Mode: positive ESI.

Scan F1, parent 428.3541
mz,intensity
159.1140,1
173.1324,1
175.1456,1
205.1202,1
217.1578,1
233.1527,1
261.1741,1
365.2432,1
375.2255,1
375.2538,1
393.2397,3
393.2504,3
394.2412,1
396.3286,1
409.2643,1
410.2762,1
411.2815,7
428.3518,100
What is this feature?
Fragments with one fitting formula: 173.1324 C13H17+. It comes off at 3.4 min.

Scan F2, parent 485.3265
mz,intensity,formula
109.1017,3,C8H13+
135.0798,5,C9H11O+
145.1007,3,C11H13+
159.1180,3,
171.1167,3,C13H15+
233.1519,5,
421.3101,4,C29H41O2+ loss of CH2O2 + H2O
431.2968,8,C30H39O2+ loss of 3 H2O
433.2602,3,
449.2703,7,
449.3077,14,C30H41O3+ loss of 2 H2O
450.2986,8,
451.2448,3,
451.2872,10,
467.3137,37,C30H43O4+ loss of H2O
468.3174,12,
469.2927,15,C29H41O5+ loss of CH4
485.3244,100,precursor
Which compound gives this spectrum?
Ion formula probably C30H45O5+. It comes off at 3.3 min.

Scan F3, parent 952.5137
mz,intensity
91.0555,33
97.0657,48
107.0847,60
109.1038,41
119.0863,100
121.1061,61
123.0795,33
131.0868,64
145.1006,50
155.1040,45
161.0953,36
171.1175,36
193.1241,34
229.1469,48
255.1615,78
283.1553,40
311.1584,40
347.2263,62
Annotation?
Fragments with one fitting formula: 171.1175 C13H15+, 145.1006 C11H13+, 119.0863 C9H11+, 107.0847 C8H11+, 97.0657 C6H9O+. It comes off at 3.2 min.

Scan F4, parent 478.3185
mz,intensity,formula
233.1503,9,
397.2746,12,C26H37O3+ loss of CH7NO3
407.2718,9,
407.3019,13,C24H41NO4+•
415.2834,13,C26H39O4+ loss of CH5NO2
425.2672,25,C27H37O4+ loss of 2 H2O + NH3
425.3226,19,
442.3395,8,
443.2778,100,C27H39O5+ loss of H2O + NH3
443.3077,77,
444.2791,18,
444.3154,13,
460.3170,15,
461.2501,18,
461.2890,81,C27H41O6+ loss of NH3
461.3199,50,
462.2921,17,
478.3142,35,precursor
What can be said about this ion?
Ion formula probably C27H44NO6+. It comes off at 3.3 min.
Chance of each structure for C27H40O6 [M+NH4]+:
2,3-Secoporrigenin, CC1CCC2(OC1)OC1CC3C4CC5OC(=O)CC5C(C)(CC(=O)O)C4CCC3(C)C1C2C: 0.10
none of these: 0.90

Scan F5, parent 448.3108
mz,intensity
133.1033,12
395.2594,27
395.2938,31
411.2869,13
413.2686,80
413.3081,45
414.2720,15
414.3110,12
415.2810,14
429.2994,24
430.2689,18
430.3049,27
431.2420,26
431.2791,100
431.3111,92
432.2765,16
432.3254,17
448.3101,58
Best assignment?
Unassigned. It comes off at 3.2 min.

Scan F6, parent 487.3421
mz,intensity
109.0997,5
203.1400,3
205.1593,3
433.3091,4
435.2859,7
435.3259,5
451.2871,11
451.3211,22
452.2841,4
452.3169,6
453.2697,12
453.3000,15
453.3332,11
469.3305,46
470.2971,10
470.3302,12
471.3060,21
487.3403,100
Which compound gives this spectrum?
Ion formula probably C30H47O5+. A better scan would help confirm this. It comes off at 3.3 min.

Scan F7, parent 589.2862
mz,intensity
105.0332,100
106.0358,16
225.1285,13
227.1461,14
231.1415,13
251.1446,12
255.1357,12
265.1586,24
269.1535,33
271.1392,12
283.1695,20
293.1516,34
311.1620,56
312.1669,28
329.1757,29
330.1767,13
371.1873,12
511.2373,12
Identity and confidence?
Losses from the precursor: C6H6 to 511.2373. It comes off at 3.5 min.

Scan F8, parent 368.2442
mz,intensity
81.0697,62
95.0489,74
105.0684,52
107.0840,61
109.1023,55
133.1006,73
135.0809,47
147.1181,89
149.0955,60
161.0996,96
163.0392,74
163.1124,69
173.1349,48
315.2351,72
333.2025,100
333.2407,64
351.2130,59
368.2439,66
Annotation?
Ion formula probably C20H34NO5+. It comes off at 3.3 min.

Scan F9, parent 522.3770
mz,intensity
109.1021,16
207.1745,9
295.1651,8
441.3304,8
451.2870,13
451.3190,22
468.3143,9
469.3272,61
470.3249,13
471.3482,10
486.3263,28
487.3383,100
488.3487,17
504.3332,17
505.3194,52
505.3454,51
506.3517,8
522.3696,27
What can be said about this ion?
Losses from the precursor: H2O + NH3 to 487.3383. Fragments with one fitting formula: 109.1021 C8H13+. It comes off at 3.3 min.

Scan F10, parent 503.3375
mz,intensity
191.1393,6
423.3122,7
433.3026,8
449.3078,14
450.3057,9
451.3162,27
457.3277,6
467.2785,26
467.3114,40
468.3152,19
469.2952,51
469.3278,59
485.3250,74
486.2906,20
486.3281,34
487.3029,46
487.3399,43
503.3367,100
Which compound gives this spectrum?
Ion formula probably C30H47O6+. A better scan would help confirm this. It comes off at 3.4 min.

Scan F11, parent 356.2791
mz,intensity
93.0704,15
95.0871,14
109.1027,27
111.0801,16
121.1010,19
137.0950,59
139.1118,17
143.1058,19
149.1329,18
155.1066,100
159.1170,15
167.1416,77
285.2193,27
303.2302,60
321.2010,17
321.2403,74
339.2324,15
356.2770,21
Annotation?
Losses from the precursor: H2O + NH3 to 321.2403. Fragments with one fitting formula: 93.0704 C7H9+. It comes off at 3.2 min.

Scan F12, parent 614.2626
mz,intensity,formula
106.0298,34,
107.0859,18,C8H11+
124.0375,50,
133.1027,22,
147.0430,18,
163.0766,19,
195.1170,27,C15H15+
223.1565,20,C13H21NO2+•
237.1286,20,C17H17O+
241.1558,21,
265.1579,54,C19H21O+
293.1551,32,C20H21O2+
311.1648,71,C20H23O3+
329.1704,34,
353.1772,19,C25H23NO+•
371.1889,20,
416.1880,21,C26H26NO4+
614.2604,100,precursor
Which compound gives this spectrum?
Ion formula probably C32H40NO11+. It comes off at 3.2 min.
Chance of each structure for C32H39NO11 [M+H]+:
Euphorbia diterpenoid 2, C=C(C)C1C=CC(OC(C)=O)C23COC(O)(C(C)(O)C12)C1(OC(C)=O)CC(C)C(OC(C)=O)C1C3OC(=O)c1cccnc1: 0.20
none of these: 0.80

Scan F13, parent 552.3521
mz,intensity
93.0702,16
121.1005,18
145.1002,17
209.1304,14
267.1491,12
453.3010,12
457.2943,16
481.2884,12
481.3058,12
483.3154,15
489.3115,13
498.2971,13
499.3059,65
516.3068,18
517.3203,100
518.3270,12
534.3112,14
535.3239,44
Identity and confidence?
Losses from the precursor: NH3 to 535.3239. Fragments with one fitting formula: 93.0702 C7H9+. It comes off at 3.2 min.

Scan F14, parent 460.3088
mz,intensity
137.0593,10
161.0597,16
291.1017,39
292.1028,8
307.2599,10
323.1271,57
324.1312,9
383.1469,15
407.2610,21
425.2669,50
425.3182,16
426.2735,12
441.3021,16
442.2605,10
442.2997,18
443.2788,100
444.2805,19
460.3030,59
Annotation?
Composition C27H42NO5+; not identified further. It comes off at 3.3 min.

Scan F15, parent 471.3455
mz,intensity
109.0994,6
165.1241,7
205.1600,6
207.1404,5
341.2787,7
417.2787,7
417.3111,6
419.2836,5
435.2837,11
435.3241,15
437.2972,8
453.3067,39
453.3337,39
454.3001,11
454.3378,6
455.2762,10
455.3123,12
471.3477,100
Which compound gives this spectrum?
Ion formula probably C30H47O4+. A better scan would help confirm this. It comes off at 3.3 min.

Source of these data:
Source given for the study: eudicotyledons
Mass spectrometer: Maxis II q-TOF
Preparation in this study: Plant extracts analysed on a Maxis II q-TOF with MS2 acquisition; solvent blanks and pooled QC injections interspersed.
Dataset: Various plant parts
